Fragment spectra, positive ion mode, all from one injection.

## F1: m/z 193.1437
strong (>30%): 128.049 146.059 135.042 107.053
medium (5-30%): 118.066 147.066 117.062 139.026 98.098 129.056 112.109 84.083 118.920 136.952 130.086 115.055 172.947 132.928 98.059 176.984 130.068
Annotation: No annotation. It comes off at 2.3 min.

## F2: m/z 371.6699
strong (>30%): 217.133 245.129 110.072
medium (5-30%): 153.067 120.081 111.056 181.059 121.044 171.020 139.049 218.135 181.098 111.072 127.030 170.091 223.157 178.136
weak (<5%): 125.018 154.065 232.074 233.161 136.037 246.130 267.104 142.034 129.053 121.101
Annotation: By mass alone: 120.081 C8H10N+, 111.056 C5H7N2O+, 110.072 C5H8N3+. Often a marker: 120.081 (phenylalanine immonium), 110.072 (histidine immonium); isomers are possible. It comes off at 3.2 min.

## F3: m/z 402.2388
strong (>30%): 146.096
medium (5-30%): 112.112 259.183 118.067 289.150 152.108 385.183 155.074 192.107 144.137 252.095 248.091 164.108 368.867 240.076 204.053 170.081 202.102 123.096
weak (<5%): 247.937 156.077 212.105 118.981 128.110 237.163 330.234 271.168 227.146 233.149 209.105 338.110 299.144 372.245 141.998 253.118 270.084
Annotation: Ion formula probably C22H32N3O4+. It comes off at 3.8 min.
Peaks: 112.112: C7H14N+; 146.096: C10H12N+; 152.108: C9H14NO+; 156.077: C6H10N3O2+; 170.081: C8H12NO3+; 233.149: C10H21N2O4+ loss of C12H11N; 237.163: C18H21+ loss of C4H11N3O4; 248.091: C13H14NO4+ loss of C9H18N2; 253.118: C12H17N2O4+ loss of C10H15N

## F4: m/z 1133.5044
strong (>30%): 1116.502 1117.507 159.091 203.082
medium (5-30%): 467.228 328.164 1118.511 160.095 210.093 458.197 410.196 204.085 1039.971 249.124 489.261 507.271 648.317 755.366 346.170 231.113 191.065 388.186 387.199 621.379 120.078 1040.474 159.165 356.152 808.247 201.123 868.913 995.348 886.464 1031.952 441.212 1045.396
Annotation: By mass alone: 159.091 C10H11N2+. Often a marker: 159.091 (tryptophan immonium); isomers are possible. It comes off at 4.0 min.

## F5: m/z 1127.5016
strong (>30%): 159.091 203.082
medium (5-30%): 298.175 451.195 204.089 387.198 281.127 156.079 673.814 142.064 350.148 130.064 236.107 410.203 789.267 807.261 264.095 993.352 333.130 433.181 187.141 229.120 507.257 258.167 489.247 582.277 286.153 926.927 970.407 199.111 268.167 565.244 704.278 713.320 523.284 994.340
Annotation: By mass alone: 159.091 C10H11N2+, 130.064 C9H8N+. Often a marker: 159.091 (tryptophan immonium); isomers are possible. It comes off at 4.3 min.

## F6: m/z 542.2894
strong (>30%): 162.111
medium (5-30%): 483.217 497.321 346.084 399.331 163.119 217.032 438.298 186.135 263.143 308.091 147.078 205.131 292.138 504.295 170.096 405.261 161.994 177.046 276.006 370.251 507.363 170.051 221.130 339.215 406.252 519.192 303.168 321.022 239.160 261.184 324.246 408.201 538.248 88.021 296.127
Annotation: Precursor loses C3H9N to 483.217. By mass alone: 170.096 C12H12N+. It comes off at 5.1 min.

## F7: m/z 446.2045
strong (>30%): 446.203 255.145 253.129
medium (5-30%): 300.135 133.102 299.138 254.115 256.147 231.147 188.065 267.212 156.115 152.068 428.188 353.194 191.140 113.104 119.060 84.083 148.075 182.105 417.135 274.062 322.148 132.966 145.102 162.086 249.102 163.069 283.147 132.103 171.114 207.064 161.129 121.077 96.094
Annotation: Ion formula C24H29N3NaO4+; adduct and structure open. This ion alone may not settle the call. It comes off at 5.4 min.

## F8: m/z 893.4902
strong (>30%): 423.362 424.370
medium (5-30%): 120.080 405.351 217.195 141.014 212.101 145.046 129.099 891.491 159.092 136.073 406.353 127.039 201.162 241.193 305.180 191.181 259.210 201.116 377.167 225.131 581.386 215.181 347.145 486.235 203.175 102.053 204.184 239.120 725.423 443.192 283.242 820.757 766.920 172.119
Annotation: By mass alone: 172.119 C6H14N5O+, 127.039 C6H7O3+. It comes off at 5.9 min.

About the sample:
Species: Mus musculus
MS platform: impact
Study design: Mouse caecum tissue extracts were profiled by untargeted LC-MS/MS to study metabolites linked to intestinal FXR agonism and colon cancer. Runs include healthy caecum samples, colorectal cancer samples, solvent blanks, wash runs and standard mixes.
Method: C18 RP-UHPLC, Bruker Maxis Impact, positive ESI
Material: caecum tissue
Extract: methanol-water (1:1)
Health: healthy
Data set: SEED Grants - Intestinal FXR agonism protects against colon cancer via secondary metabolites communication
